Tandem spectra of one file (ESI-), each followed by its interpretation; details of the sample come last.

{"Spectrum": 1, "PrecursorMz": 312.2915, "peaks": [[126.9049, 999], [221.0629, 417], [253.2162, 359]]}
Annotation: Tentative composition C19H38NO2-. Some main peaks are unassigned, so the spectrum may be mixed. Retention 595 s.

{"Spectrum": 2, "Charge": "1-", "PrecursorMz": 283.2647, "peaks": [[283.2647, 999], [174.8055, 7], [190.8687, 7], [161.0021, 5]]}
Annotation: Composition C18H35O2-; not identified further. Retention 593 s.

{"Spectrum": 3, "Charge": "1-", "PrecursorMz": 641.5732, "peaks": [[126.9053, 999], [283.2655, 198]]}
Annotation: Tentative composition C39H77O6-. Another ion of the same compound would help confirm this. Some main peaks are unassigned, so the spectrum may be mixed. Retention 595 s.

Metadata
Sample origin: Asparagopsis taxiformis
MS platform: Bruker timsTOF
Preparation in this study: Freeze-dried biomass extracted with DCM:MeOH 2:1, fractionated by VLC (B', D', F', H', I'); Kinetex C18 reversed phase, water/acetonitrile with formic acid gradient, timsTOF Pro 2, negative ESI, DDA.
Sampling year: 2022
Time: Fall
Material: gametophyte thalli
Run details: fractiontype: B'
Dataset: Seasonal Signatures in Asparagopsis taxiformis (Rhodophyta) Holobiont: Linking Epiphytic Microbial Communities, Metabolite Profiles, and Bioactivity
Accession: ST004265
